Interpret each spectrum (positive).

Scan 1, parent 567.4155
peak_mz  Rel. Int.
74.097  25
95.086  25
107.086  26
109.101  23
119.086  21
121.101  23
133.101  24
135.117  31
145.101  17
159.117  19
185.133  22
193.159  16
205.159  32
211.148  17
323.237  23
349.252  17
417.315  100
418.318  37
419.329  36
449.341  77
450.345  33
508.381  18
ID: Low-mass fragments fit 119.086 C9H11+, 109.101 C8H13+, 107.086 C8H11+, 95.086 C7H11+, 74.097 C4H12N+. No formula scored well. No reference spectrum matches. RT 5.8 min.

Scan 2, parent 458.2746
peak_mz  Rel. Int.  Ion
60.045  27  C2H6NO+
74.097  100  C4H12N+
81.070  18  C6H9+
85.065  12  C5H9O+
93.070  15  C7H9+
95.086  17  C7H11+
107.086  20  C8H11+
109.101  15  C8H13+
119.086  15  C9H11+
121.101  14
133.101  18
145.101  18
147.116  12
157.102  12
159.117  18
171.117  14
199.148  25  C15H19+
201.164  20  C15H21+
281.153  28
301.216  13  C20H29O2+
313.141  15
328.226  12
ID: Best ion formula, uncertain: C23H40NO8+. RT 5.8 min.

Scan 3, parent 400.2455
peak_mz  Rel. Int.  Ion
60.045  18  C2H6NO+
69.070  12  C5H9+
74.097  61  C4H12N+
81.070  15  C6H9+
93.070  15  C7H9+
95.086  17  C7H11+
105.070  12  C8H9+
107.086  30  C8H11+
109.102  14  C8H13+
121.101  19
133.101  12
135.117  12
145.101  12
159.117  11
167.107  20  C10H15O2+
173.133  13
267.174  13  C19H23O+
320.258  22  C20H34NO2+ loss of C2HNaO2
322.274  92
323.277  23
342.243  13  C22H32NO2+ loss of H3NaO2
400.244  100  C22H35NNaO4+ precursor
ID: Ion formula C22H35NNaO4+; adduct and structure open. Another ion of the same compound would help confirm this. RT 5.8 min.

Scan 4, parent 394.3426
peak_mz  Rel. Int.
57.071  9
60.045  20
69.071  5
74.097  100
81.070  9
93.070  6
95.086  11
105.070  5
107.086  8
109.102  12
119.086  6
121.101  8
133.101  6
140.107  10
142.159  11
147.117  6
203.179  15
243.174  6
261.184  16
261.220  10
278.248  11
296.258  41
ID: Low-mass fragments fit 142.159 C9H20N+, 140.107 C8H14NO+, 119.086 C9H11+, 109.102 C8H13+, 107.086 C8H11+, 105.070 C8H9+, 95.086 C7H11+, 93.070 C7H9+, 81.070 C6H9+. No formula scored well. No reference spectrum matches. RT 5.8 min.

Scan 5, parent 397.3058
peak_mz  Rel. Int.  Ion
60.045  12  C2H6NO+
67.055  15  C5H7+
69.070  9  C5H9+
74.097  38  C4H12N+
81.070  20  C6H9+
95.086  20  C7H11+
100.112  10  C6H14N+
107.086  9  C8H11+
109.101  11  C8H13+
121.101  10
140.107  25  C8H14NO+
142.159  31  C9H20N+
158.117  10  C8H16NO2+
172.134  10  C9H18NO2+
253.195  10  C19H25+
261.221  25  C18H29O+
278.247  26  C18H32NO+
296.258  100  C18H34NO2+
297.261  22
320.258  11
338.268  19
397.306  15  C22H41N2O4+ precursor
ID: Best ion formula, uncertain: C22H41N2O4+. RT 5.8 min.

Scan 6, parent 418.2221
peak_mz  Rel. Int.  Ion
57.071  13  C4H9+
58.066  10
60.045  15
74.097  100
81.070  11  C6H9+
93.070  9  C7H9+
95.086  16  C7H11+
107.086  11  C8H11+
109.101  11  C8H13+
119.086  8  C9H11+
121.101  12
133.065  9  C9H9O+
133.101  9
145.101  8
147.081  11  C10H11O+
147.117  8
151.061  60
159.116  7
171.080  34  C12H11O+
173.132  12
241.158  24  C17H21O+
362.209  9
ID: Ion formula C23H32NO6+; adduct and structure open. This scan alone may not settle the call. RT 5.9 min.

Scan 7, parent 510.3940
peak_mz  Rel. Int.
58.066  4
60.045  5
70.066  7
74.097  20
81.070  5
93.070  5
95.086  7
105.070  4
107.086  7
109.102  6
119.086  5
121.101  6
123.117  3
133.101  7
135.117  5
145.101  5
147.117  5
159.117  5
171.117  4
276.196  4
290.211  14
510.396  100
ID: Candidate ion formulas, none certain: C33H52NO3+ (score 0.83, explains 86%). Assuming C33H52NO3+: assigned ions: 290.211 C18H28NO2+, 276.196 C17H26NO2+, 119.086 C9H11+, 109.102 C8H13+, 107.086 C8H11+, 105.070 C8H9+, 95.086 C7H11+, 93.070 C7H9+, 81.070 C6H9+, 74.097 C4H12N+, 70.066 C4H8N+, 60.045 C2H6NO+, 58.066 C3H8N+. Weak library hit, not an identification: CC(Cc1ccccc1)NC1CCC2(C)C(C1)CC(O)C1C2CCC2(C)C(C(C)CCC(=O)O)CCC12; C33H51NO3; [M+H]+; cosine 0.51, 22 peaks. RT 5.9 min.

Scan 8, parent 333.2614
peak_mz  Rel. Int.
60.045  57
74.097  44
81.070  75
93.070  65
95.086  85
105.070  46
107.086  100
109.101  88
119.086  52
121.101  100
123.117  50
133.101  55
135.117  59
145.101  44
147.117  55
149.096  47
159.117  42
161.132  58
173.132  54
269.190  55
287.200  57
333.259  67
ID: C21H34NO2+; most likely C21H33NO2 as [M+H]+. No structure assigned. The selected precursor is its M+1 isotope peak. RT 5.9 min.

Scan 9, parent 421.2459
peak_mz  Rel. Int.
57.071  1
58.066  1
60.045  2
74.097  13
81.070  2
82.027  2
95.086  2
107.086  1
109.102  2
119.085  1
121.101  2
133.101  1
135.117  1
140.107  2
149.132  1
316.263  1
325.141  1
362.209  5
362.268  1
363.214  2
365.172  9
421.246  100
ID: Low-mass fragments fit 140.107 C8H14NO+, 119.085 C9H11+, 109.102 C8H13+, 107.086 C8H11+, 95.086 C7H11+, 74.097 C4H12N+. No formula scored well. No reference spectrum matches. RT 5.9 min.

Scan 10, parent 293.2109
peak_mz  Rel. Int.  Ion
60.045  21
69.070  26  C5H9+
81.070  29  C6H9+
93.070  15  C7H9+
95.050  100  C6H7O+
95.086  31  C7H11+
105.070  14  C8H9+
107.086  21  C8H11+
109.065  22  C7H9O+
109.101  19  C8H13+
119.086  17  C9H11+
121.101  19
123.117  13
125.133  23  C9H17+
133.101  21
137.133  15  C10H17+
147.117  12
159.117  19
215.179  22  C16H23+ loss of C2H6O3
233.190  54  C16H25O+ loss of C2H4O2
234.193  11
236.200  12
ID: C18H29O3+; most likely C18H28O3 as [M+H]+. No structure assigned. RT 5.9 min.

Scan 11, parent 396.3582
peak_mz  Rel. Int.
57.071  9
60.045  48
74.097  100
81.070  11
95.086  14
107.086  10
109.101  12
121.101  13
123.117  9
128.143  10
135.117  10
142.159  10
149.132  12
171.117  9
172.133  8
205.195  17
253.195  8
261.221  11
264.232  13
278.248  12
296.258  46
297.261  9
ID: Low-mass fragments fit 172.133 C9H18NO2+, 142.159 C9H20N+, 128.143 C8H18N+, 109.101 C8H13+, 107.086 C8H11+, 95.086 C7H11+, 81.070 C6H9+. No formula scored well. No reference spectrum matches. RT 5.9 min.

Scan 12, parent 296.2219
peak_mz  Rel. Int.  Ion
69.070  6  C5H9+
81.070  5  C6H9+
95.086  10  C7H11+
107.086  6  C8H11+
109.101  4  C8H13+
117.070  5  C9H9+
131.086  6
133.101  13
143.085  4  C11H11+
145.101  4
147.117  4
155.085  33  C12H11+
159.117  23
169.101  8
171.117  7
173.132  10
183.117  8  C14H15+
197.132  22  C15H17+ loss of C2H13NO3
209.132  4
211.148  47  C16H19+ loss of CH11NO3
251.179  6
253.195  100
ID: Ion formula C17H30NO3+; adduct and structure open. RT 6.0 min.

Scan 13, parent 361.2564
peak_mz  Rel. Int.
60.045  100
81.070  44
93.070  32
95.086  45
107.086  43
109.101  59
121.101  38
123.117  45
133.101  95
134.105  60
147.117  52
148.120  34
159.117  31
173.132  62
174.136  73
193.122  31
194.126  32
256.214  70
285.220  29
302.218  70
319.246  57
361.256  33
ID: C22H34NO3+; most likely C22H33NO3 as [M+H]+. No structure assigned. Class: Prenol lipids. The selected precursor is its M+1 isotope peak. RT 6.1 min.

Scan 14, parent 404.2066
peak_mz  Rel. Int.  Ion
60.045  29
74.097  47
81.070  10  C6H9+
93.070  9  C7H9+
95.086  12  C7H11+
107.086  24  C8H11+
109.102  10  C8H13+
119.086  8  C9H11+
121.101  16
133.101  10
137.046  11
145.065  8  C10H9O+
145.101  7
147.117  7
173.132  8
175.075  17  C11H11O2+
177.055  100  C10H9O3+
178.058  12
217.086  33  C13H13O3+
229.086  10  C14H13O3+
243.101  10  C15H15O3+
345.168  9
ID: Best ion formula, uncertain: C22H30NO6+. RT 6.1 min.

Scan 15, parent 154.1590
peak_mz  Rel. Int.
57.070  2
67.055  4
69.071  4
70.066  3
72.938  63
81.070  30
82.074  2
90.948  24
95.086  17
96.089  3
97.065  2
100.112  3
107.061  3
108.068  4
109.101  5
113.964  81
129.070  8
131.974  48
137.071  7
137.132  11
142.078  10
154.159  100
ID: Best ion formula, uncertain: C10H20N+. Some main peaks are unassigned, so the spectrum may be mixed. RT 6.1 min.

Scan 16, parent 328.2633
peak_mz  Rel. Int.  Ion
60.045  21  C2H6NO+
107.086  19  C8H11+
109.101  31  C8H13+
131.086  24
133.101  20
147.080  87  C10H11O+
147.117  20
161.096  27  C11H13O+
171.117  23
173.132  55
185.132  33
187.148  22  C14H19+
199.148  59  C15H19+
213.164  41  C16H21+
215.143  20  C15H19O+
253.195  25  C19H25+ loss of C3H9NO
269.226  38  C20H29+ loss of C2H5NO
271.205  100  C19H27O+ loss of C3H7N
285.184  22
286.252  20
303.195  19
328.263  31  C22H34NO+ precursor
ID: Best ion formula, uncertain: C22H34NO+. RT 6.1 min.
Candidates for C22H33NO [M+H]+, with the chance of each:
- CC(=O)NCC1(C)CCCC2(C)c3ccc(C(C)C)cc3CCC12 0.05
- CC(=O)NCC=C(C)C=CC=C(C)C=CC1=C(C)CCCC1(C)C 0.05
- CCNC(=O)C=C(C)C=CC=C(C)C=CC1=C(C)CCCC1(C)C 0.04
- CC(C=CC=C(C)C=CC1=C(C)C(O)CCC1(C)C)=CC=CCN 0.03
- CC(C=CC=C(C)C=CC1=C(C)CC(O)CC1(C)C)=CC=CCN 0.03
- something else 0.80

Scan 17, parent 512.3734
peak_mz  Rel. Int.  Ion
74.097  7  C4H12N+
81.070  3
93.070  4
95.086  4
107.086  5  C8H11+
109.101  5  C8H13+
119.086  4
121.101  5
133.101  5
135.117  3
137.096  20  C9H13O+
145.101  4
147.117  3
159.117  3
316.263  12  C21H34NO+
317.266  3
318.242  4
434.341  5  C30H44NO+ loss of C2H6O3
452.352  100  C30H46NO2+ loss of C2H4O2
453.355  38
454.360  6
512.375  9  C32H50NO4+ precursor
ID: C32H50NO4+; most likely C32H49NO4 as [M+H]+. No structure assigned. RT 6.1 min.
Candidates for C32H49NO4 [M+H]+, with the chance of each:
- CC(=O)OC1CCC2(C)OC(=O)C1(C)C2CCC12C3C(C(C)C)CCC1(C)C1CCC4(CCCC42)N3C1 0.38
- CC(=O)OC1CC2(C)C(CC(N)C3C4(C)CCC(O)C(C)C4CCC32C)C1=C(C=CC=C(C)C)C(C)=O 0.05
- something else 0.57

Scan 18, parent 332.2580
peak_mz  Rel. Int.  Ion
60.045  21  C2H6NO+
70.066  17  C4H8N+
81.070  29  C6H9+
93.070  20  C7H9+
95.086  30  C7H11+
105.070  20  C8H9+
107.086  27  C8H11+
109.101  40  C8H13+
119.086  20  C9H11+
121.101  28
123.117  20
131.086  24
133.101  26
145.101  18
147.117  32
149.096  100  C10H13O+
159.117  26
173.132  32
255.210  29  C19H27+ loss of C2H7NO2
273.220  42
287.199  22
332.257  75  C21H34NO2+ precursor
ID: C21H34NO2+; most likely C21H33NO2 as [M+H]+. No structure assigned. RT 6.2 min.
Candidates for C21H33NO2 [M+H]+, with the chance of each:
- C=C1CC23CCC4C(C)(NC(C)=O)CCCC4(C)C2CCC1(O)C3 0.17
- something else 0.83

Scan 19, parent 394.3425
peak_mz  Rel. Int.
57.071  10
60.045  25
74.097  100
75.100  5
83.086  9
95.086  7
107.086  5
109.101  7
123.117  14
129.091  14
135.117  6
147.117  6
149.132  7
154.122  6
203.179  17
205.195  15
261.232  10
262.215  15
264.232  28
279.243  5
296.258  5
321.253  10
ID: Low-mass fragments fit 154.122 C9H16NO+, 129.091 C7H13O2+, 109.101 C8H13+, 95.086 C7H11+, 83.086 C6H11+, 74.097 C4H12N+. No formula scored well. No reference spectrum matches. RT 6.2 min.

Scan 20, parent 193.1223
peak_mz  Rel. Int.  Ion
60.045  19
79.055  3
81.070  38  C6H9+
91.055  3
93.070  13  C7H9+
95.086  7  C7H11+ loss of C5H6O2
105.070  16  C8H9+ loss of C4H8O2
107.086  13  C8H11+ loss of C4H6O2
119.086  15  C9H11+ loss of C3H6O2
121.101  4
133.101  6
135.117  14
137.132  22  C10H17+ loss of C2O2
147.117  100
148.120  14
149.133  6
152.143  4
154.159  12
165.070  5
165.127  8  C11H17O+ loss of CO
180.093  5
193.122  14  C12H17O2+ precursor
ID: Ion formula C12H17O2+; adduct and structure open. This scan alone may not settle the call. RT 6.2 min.

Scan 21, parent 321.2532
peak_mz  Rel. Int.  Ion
60.045  100  C2H6NO+
74.097  19  C4H12N+
81.070  29  C6H9+
95.050  23  C6H7O+
95.086  38  C7H11+
107.086  34  C8H11+
109.101  77  C8H13+
112.112  26  C7H14N+
119.086  25  C9H11+
121.101  28
123.117  71
133.101  21
135.117  30
137.096  24  C9H13O+
147.117  37
149.132  29
203.179  62  C15H23+
205.195  40  C15H25+
220.206  23  C15H26N+
261.232  64  C17H29N2+ loss of C2H4O2
262.212  22
264.232  29  C17H30NO+ loss of C2H3NO
ID: Best ion formula, uncertain: C19H33N2O2+. RT 6.2 min.

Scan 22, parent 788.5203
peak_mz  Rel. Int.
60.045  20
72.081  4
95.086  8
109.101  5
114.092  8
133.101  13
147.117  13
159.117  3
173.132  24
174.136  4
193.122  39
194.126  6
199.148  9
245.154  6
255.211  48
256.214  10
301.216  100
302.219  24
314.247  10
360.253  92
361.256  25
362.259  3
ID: Low-mass fragments fit 114.092 C6H12NO+, 95.086 C7H11+. No formula scored well. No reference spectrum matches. RT 6.2 min.

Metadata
Source given for the study: environmental samples
MS platform: Q Exactive HF
Preparation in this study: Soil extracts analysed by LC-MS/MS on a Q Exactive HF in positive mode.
Method: positive mode LC-MS/MS, Q Exactive HF
Material: forest soil
Setting: forest
Dataset: Tuebingen Forest Soil Meta-Metabolome
Keywords: Soil, Meta-Metabolome
